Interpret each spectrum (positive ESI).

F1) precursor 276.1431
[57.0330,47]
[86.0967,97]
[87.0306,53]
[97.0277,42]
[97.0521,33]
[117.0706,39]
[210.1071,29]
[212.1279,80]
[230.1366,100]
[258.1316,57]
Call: C12H22NO6+; most likely C12H21NO6 as [M+H]+. No structure assigned. Likely class: Carboxylic acids and derivatives. Confidence 0.81. Retention 1526 s.
Peaks: 258.1316 C12H20NO5+ | 212.1279 C11H18NO3+ | 117.0706 C9H9+ | 97.0277 C5H5O2+ | 86.0967 C5H12N+ | 57.0330 C3H5O+

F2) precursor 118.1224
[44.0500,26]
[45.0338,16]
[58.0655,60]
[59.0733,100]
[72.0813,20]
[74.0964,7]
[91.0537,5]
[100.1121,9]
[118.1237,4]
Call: Likely N,N-Diethylethanolamine, CCN(CC)CCO (C6H15NO, [M+H]+). Likely class: Organonitrogen compounds. Confidence 0.80. Retention 1484 s.
Candidates for C6H15NO [M+H]+, with the chance of each: N,N-Diethylethanolamine, CCN(CC)CCO: 0.80 | other: 0.20
Peaks: 118.1237 precursor | 100.1121 C6H14N+ | 74.0964 C4H12N+ | 72.0813 C4H10N+ | 58.0655 C3H8N+ | 45.0338 C2H5O+ | 44.0500 C2H6N+

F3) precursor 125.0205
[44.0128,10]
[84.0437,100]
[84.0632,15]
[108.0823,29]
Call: Tentative composition C4H6NaO3+. This scan alone may not settle the call. Some main peaks are unassigned, so the spectrum may be mixed. Retention 1414 s.

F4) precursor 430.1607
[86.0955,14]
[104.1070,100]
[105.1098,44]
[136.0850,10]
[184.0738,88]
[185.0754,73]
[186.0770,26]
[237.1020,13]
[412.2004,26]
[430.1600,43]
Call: Low-mass fragments fit 104.1070 C5H14NO+, 86.0955 C5H12N+. Possible markers: 104.1070 (choline). Tentative formulas, best first: C21H24N3O7+ (70% of fragment height). Retention 1460 s.

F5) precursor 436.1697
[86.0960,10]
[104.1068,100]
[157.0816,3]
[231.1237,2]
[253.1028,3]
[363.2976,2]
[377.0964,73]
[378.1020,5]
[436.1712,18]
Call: Tentatively the lipid LPC 8:1;O2 (C16H32NO9P, [M+Na]+). Confidence 0.84. Retention 1490 s.
Peaks: 436.1712 precursor | 377.0964 C13H23NaO9P+ | 104.1068 C5H14NO+ | 86.0960 C5H12N+

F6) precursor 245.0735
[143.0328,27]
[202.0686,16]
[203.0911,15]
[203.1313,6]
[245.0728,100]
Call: Tentative composition C7H14N2NaO6+. Confidence 0.68. Retention 1537 s.
Candidates for C7H14N2O6 [M+Na]+, with the chance of each: Antibiotic SF 1933, NC(=O)NC(C=O)C(O)C(O)C(O)CO: 0.47 | other: 0.53
Peaks: 245.0728 precursor | 202.0686 C6H13NNaO5+ | 143.0328 C6H7O4+

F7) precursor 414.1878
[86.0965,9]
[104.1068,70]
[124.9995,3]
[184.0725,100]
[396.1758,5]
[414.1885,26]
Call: Tentatively the lipid LPC 8:1;O2 (C16H32NO9P, [M+H]+). Confidence 0.95. Retention 1466 s.
Peaks: 414.1885 precursor | 396.1758 C16H31NO8P+ | 184.0725 C5H15NO4P+ | 104.1068 C5H14NO+ | 86.0965 C5H12N+

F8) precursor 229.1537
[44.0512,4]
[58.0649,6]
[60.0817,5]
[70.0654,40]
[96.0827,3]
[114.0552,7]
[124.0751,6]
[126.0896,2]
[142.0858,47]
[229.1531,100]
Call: Tentatively Tmap, CC(C(=O)N1CCCC1C(=O)[O-])[N+](C)(C)C (C11H21N2O3, [M]+). Confidence 0.70. Retention 1439 s.
Candidates for C11H20N2O3 [M]+, with the chance of each: Tmap, CC(C(=O)N1CCCC1C(=O)[O-])[N+](C)(C)C: 0.70 | other: 0.30
Peaks: 229.1531 precursor | 142.0858 C7H12NO2+ | 124.0751 C7H10NO+ | 114.0552 C5H8NO2+ | 70.0654 C4H8N+ | 60.0817 C3H10N+ | 58.0649 C3H8N+

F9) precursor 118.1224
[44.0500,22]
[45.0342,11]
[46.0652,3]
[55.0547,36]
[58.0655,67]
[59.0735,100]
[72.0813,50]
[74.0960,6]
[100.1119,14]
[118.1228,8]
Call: Likely N,N-Diethylethanolamine, CCN(CC)CCO (C6H15NO, [M+H]+). Likely class: Organonitrogen compounds. Confidence 0.79. Retention 1411 s.
Candidates for C6H15NO [M+H]+, with the chance of each: N,N-Diethylethanolamine, CCN(CC)CCO: 0.79 | other: 0.21
Peaks: 118.1228 precursor | 100.1119 C6H14N+ | 74.0960 C4H12N+ | 72.0813 C4H10N+ | 58.0655 C3H8N+ | 55.0547 C4H7+ | 45.0342 C2H5O+ | 44.0500 C2H6N+

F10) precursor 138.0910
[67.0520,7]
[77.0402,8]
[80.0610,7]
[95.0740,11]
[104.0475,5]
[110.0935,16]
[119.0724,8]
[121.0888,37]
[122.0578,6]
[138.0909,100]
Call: C8H12NO+; most likely C8H11NO as [M+H]+. No structure assigned. Confidence 0.70. Retention 1427 s.
Candidates, with the chance of each: 2,4,6-Trimethylpyridine 1-oxide, Cc1cc(C)[n+]([O-])c(C)c1 as [M+H]+: 0.25 | 1-hydroxy-2,4,5-trimethylpyridin-1-ium, Cc1cc(C)[n+](O)cc1C as [M]+: 0.13 | 1-hydroxy-2,3,6-trimethylpyridin-1-ium, Cc1ccc(C)[n+](O)c1C as [M]+: 0.09 | 1-hydroxy-2,3,4-trimethylpyridin-1-ium, Cc1cc[n+](O)c(C)c1C as [M]+: 0.07 | 2,3,5-trimethyl-1-oxidopyridin-1-ium, Cc1cc(C)c(C)[n+]([O-])c1 as [M+H]+: 0.04 | other: 0.42

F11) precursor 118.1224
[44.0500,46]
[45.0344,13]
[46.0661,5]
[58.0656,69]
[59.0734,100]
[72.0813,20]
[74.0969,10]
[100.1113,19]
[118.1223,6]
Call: Likely N,N-Diethylethanolamine, CCN(CC)CCO (C6H15NO, [M+H]+). Likely class: Organonitrogen compounds. Confidence 0.80. Retention 1554 s.
Candidates for C6H15NO [M+H]+, with the chance of each: N,N-Diethylethanolamine, CCN(CC)CCO: 0.80 | other: 0.20
Peaks: 118.1223 precursor | 100.1113 C6H14N+ | 74.0969 C4H12N+ | 72.0813 C4H10N+ | 58.0656 C3H8N+ | 46.0661 C2H8N+ | 45.0344 C2H5O+ | 44.0500 C2H6N+

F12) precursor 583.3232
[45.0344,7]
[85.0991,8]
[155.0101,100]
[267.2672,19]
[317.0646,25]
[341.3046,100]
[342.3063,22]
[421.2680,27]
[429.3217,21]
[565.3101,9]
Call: Tentatively the lipid LPI 18:0 (C27H53O12P, [M+H-H2O]+). Confidence 0.58. Retention 1531 s.
Peaks: 565.3101 C27H50O10P+ | 429.3217 C24H45O6+ | 421.2680 C21H42O6P+ | 341.3046 C21H41O3+ | 267.2672 C18H35O+ | 155.0101 C3H8O5P+ | 45.0344 C2H5O+

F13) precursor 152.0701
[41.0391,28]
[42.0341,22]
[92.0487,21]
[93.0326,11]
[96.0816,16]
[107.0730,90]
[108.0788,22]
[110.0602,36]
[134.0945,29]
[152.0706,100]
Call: C8H10NO2+; most likely C8H9NO2 as [M+H]+. No structure assigned. Confidence 0.71. Retention 1541 s.
Candidates, with the chance of each: 2-(6-methyl-3-pyridinyl)acetic acid, Cc1ccc(CC(=O)O)cn1 as [M+H]+: 0.13 | 1,6-dimethylpyridin-1-ium-2-carboxylic acid, Cc1cccc(C(=O)O)[n+]1C as [M]+: 0.05 | 2-(1-methylpyridin-1-ium-4-yl)acetic acid, C[n+]1ccc(CC(=O)O)cc1 as [M]+: 0.04 | 2-(3-methylpyridin-1-ium-1-yl)acetic acid, Cc1ccc[n+](CC(=O)O)c1 as [M]+: 0.03 | other: 0.75
Peaks: 152.0706 precursor | 110.0602 C6H8NO+ | 96.0816 C6H10N+ | 93.0326 C6H5O+ | 92.0487 C6H6N+ | 42.0341 C2H4N+ | 41.0391 C3H5+

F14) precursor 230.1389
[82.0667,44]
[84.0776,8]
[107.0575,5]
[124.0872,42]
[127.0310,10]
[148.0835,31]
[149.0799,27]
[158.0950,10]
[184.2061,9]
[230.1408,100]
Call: The ion is C12H16N5+. This scan alone may not settle the call. Retention 1504 s.

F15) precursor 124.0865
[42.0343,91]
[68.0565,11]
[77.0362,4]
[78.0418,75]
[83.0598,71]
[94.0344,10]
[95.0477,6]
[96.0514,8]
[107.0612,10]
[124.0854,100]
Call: Tentative composition C6H10N3+. This ion alone may not settle the call. Confidence 0.84. Retention 1522 s.
Peaks: 124.0854 precursor | 107.0612 C6H7N2+ | 83.0598 C4H7N2+ | 42.0343 C2H4N+

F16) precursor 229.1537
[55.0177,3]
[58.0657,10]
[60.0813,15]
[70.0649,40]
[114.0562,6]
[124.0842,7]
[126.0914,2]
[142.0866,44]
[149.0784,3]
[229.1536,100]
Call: Tentatively Tmap, CC(C(=O)N1CCCC1C(=O)[O-])[N+](C)(C)C (C11H21N2O3, [M]+). Confidence 0.68. Retention 1475 s.
Candidates for C11H20N2O3 [M]+, with the chance of each: Tmap, CC(C(=O)N1CCCC1C(=O)[O-])[N+](C)(C)C: 0.68 | other: 0.32
Peaks: 229.1536 precursor | 142.0866 C7H12NO2+ | 126.0914 C7H12NO+ | 114.0562 C5H8NO2+ | 70.0649 C4H8N+ | 60.0813 C3H10N+ | 58.0657 C3H8N+ | 55.0177 C3H3O+

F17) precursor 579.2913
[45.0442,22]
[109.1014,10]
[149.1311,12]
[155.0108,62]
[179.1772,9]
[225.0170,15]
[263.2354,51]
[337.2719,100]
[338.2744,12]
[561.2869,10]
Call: Tentative composition C27H48O11P+. Confidence 0.58. Retention 1547 s.
Peaks: 337.2719 C21H37O3+ | 263.2354 C18H31O+ | 155.0108 C3H8O5P+ | 149.1311 C11H17+ | 109.1014 C8H13+

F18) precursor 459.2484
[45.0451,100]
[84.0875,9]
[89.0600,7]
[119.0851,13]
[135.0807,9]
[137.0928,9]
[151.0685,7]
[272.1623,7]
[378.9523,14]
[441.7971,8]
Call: Low-mass fragments fit 119.0851 C9H11+, 89.0600 C4H9O2+. Retention 1510 s.

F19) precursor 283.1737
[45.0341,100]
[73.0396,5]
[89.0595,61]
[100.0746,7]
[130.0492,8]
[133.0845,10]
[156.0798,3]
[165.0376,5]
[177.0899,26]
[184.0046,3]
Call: Tentative composition C12H27O7+. This ion alone may not settle the call. Confidence 0.67. Retention 1506 s.
Peaks: 133.0845 C6H13O3+ | 89.0595 C4H9O2+ | 45.0341 C2H5O+

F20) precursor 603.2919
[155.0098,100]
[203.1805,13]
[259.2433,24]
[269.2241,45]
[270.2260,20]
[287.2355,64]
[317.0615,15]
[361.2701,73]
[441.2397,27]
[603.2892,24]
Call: Tentatively the lipid LPI 20:4 (C29H49O12P, [M+H-H2O]+). Confidence 0.53. Retention 1524 s.
Peaks: 603.2892 precursor | 441.2397 C23H38O6P+ | 287.2355 C20H31O+ | 269.2241 C20H29+ | 259.2433 C19H31+ | 203.1805 C15H23+ | 155.0098 C3H8O5P+

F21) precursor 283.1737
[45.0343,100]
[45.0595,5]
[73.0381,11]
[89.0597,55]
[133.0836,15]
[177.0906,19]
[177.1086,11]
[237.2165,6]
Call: Tentative composition C12H27O7+. May be an in-source fragment. Confidence 0.89. Retention 1548 s.
Peaks: 89.0597 C4H9O2+ | 45.0343 C2H5O+

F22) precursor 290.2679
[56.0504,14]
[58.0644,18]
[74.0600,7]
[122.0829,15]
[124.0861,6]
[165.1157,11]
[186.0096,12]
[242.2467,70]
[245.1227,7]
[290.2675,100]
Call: [M+H]+ of C16H35NO3; a weak lead is N,N-bis(2-hydroxyethyl)dodecan-1-amine oxide, CCCCCCCCCCCC[N+]([O-])(CCO)CCO or something close to it. Confidence 0.50. Retention 1573 s.
Candidates for C16H35NO3 [M+H]+, with the chance of each: N,N-bis(2-hydroxyethyl)dodecan-1-amine oxide, CCCCCCCCCCCC[N+]([O-])(CCO)CCO: 0.29 | other: 0.71
Peaks: 290.2675 precursor | 242.2467 C15H32NO+ | 74.0600 C3H8NO+ | 58.0644 C3H8N+ | 56.0504 C3H6N+

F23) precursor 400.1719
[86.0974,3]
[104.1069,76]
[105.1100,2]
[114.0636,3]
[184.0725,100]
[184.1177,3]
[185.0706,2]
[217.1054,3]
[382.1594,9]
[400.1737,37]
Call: Tentatively the lipid LPC 7:1;O2 (C15H30NO9P, [M+H]+). Confidence 0.70. Retention 1579 s.
Peaks: 400.1737 precursor | 382.1594 C15H29NO8P+ | 184.0725 C5H15NO4P+ | 104.1069 C5H14NO+

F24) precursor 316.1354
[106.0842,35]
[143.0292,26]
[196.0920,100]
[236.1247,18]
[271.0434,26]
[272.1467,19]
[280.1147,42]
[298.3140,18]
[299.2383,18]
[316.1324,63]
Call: Precursor loses 2 H2O to 280.1147, CO2 to 272.1467. Retention 1558 s.

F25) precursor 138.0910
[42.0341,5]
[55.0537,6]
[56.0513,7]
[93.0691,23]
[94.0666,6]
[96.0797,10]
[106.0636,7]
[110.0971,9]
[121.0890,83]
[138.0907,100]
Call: C8H12NO+; most likely C8H11NO as [M+H]+. No structure assigned. Confidence 0.72. Retention 1571 s.
Candidates, with the chance of each: 2,4,6-Trimethylpyridine 1-oxide, Cc1cc(C)[n+]([O-])c(C)c1 as [M+H]+: 0.25 | 1-hydroxy-2,4,5-trimethylpyridin-1-ium, Cc1cc(C)[n+](O)cc1C as [M]+: 0.13 | 1-hydroxy-2,3,6-trimethylpyridin-1-ium, Cc1ccc(C)[n+](O)c1C as [M]+: 0.09 | 1-hydroxy-2,3,4-trimethylpyridin-1-ium, Cc1cc[n+](O)c(C)c1C as [M]+: 0.07 | 2,3,5-trimethyl-1-oxidopyridin-1-ium, Cc1cc(C)c(C)[n+]([O-])c1 as [M+H]+: 0.04 | other: 0.42
Peaks: 138.0907 precursor | 110.0971 C7H12N+ | 96.0797 C6H10N+ | 93.0691 C7H9+ | 55.0537 C4H7+ | 42.0341 C2H4N+

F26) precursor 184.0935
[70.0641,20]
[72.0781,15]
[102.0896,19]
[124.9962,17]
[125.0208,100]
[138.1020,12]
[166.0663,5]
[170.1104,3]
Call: [M+Na]+ of C7H15NO3; a weak lead is Carnitine, C[N+](C)(C)CC(O)CC(=O)O or something close to it. Confidence 0.68. Retention 1427 s.
Candidates for C7H16NO3 [M+Na]+, with the chance of each: Carnitine, C[N+](C)(C)CC(O)CC(=O)O: 0.44 | other: 0.56
Peaks: 125.0208 C4H6NaO3+ | 70.0641 C4H8N+

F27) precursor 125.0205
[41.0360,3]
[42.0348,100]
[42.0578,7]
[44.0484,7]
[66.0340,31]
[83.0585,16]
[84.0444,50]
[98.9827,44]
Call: Tentative composition C4H6NaO3+. This scan alone may not settle the call. Some main peaks are unassigned, so the spectrum may be mixed. Retention 1453 s.

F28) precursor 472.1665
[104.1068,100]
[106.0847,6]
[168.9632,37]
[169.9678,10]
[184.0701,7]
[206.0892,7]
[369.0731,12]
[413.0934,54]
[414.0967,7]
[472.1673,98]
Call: Precursor loses C3H9N to 413.0934. Low-mass fragments fit 104.1068 C5H14NO+. Possible markers: 104.1068 (choline). Retention 1447 s.

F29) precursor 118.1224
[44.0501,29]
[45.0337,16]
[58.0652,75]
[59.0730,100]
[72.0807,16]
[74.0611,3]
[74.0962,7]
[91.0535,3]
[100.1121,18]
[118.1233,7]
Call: Likely N,N-Diethylethanolamine, CCN(CC)CCO (C6H15NO, [M+H]+). Confidence 0.80. Retention 1520 s.
Candidates for C6H15NO [M+H]+, with the chance of each: N,N-Diethylethanolamine, CCN(CC)CCO: 0.80 | other: 0.20
Peaks: 118.1233 precursor | 100.1121 C6H14N+ | 74.0962 C4H12N+ | 72.0807 C4H10N+ | 58.0652 C3H8N+ | 45.0337 C2H5O+ | 44.0501 C2H6N+

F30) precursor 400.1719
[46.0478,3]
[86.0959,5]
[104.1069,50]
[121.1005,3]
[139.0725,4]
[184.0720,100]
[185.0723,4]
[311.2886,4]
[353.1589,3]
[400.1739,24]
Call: Tentatively the lipid LPC 7:1;O2 (C15H30NO9P, [M+H]+). Confidence 0.69. Retention 1544 s.
Peaks: 400.1739 precursor | 184.0720 C5H15NO4P+ | 104.1069 C5H14NO+ | 86.0959 C5H12N+

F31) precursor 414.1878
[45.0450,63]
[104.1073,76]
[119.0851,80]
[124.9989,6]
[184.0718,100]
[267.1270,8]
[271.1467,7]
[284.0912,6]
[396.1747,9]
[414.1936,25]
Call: Tentatively the lipid LPC 8:1;O2 (C16H32NO9P, [M+H]+). Confidence 0.77. Retention 1501 s.
Peaks: 396.1747 C16H31NO8P+ | 284.0912 C9H19NO7P+ | 271.1467 C14H24O3P+ | 184.0718 C5H15NO4P+ | 124.9989 C2H6O4P+ | 119.0851 C9H11+ | 104.1073 C5H14NO+

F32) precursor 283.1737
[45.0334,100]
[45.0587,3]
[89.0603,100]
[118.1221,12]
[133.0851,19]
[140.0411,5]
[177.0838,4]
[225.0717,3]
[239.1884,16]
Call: Tentatively Hexaethylene glycol, OCCOCCOCCOCCOCCOCCO (C12H26O7, [M+H]+). Confidence 0.68. Retention 1415 s.
Candidates for C12H26O7 [M+H]+, with the chance of each: Hexaethylene glycol, OCCOCCOCCOCCOCCOCCO: 0.68 | other: 0.32
Peaks: 133.0851 C6H13O3+ | 89.0603 C4H9O2+ | 45.0334 C2H5O+

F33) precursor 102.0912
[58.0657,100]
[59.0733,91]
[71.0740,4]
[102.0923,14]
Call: [M]+ of C5H12NO; probably Glycine betaine aldehyde, C[N+](C)(C)CC=O or a near isomer. Confidence 0.84. Retention 1438 s.
Candidates for C5H12NO [M]+, with the chance of each: Glycine betaine aldehyde, C[N+](C)(C)CC=O: 0.47 | other: 0.53
Peaks: 102.0923 precursor | 58.0657 C3H8N+

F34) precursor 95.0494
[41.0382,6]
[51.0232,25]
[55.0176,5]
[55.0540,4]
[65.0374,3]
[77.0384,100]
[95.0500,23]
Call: C6H7O+; most likely C6H6O as [M+H]+. No structure assigned. This scan alone may not settle the call. Confidence 0.71. Retention 1499 s.
Candidates for C6H6O [M+H]+, with the chance of each: Phenol, Oc1ccccc1: 0.45 | other: 0.55
Peaks: 95.0500 precursor | 77.0384 C6H5+ | 55.0176 C3H3O+ | 51.0232 C4H3+ | 41.0382 C3H5+

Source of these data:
Organism: Homo sapiens
MS platform: 6545 Q-TOF LC/MS
Data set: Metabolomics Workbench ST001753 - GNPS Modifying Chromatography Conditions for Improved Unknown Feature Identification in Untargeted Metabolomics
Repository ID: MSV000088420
